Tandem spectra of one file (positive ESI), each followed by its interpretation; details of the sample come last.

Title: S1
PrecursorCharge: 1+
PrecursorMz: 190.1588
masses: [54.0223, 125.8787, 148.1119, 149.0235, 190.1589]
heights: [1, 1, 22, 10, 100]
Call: Neutral losses: C3H6 to 148.1119. C13H20N+; most likely C13H19N as [M+H]+. No structure assigned. Confidence 0.81. It comes off at 507 s.

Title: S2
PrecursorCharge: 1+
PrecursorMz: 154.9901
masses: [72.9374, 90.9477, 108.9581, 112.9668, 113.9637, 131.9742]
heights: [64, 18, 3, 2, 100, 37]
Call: Reads as inorganic or metal-containing ion. Confidence 0.80. It comes off at 507 s.

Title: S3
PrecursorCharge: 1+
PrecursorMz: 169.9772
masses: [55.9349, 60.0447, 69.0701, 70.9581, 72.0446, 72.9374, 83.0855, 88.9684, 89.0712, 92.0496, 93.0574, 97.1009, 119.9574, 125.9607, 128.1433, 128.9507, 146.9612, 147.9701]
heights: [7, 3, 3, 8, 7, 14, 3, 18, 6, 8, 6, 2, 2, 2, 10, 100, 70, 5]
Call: Reads as inorganic or metal-containing ion. Confidence 0.80. It comes off at 508 s.

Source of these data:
Sample origin: Rattus
Acquired on: Q Exactive
Preparation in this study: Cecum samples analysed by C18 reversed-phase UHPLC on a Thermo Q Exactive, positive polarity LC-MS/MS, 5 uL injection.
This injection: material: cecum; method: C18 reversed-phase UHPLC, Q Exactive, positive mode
Dataset: SEED - Rat Cecum
Tags: SEED, CMI, rat, cecum
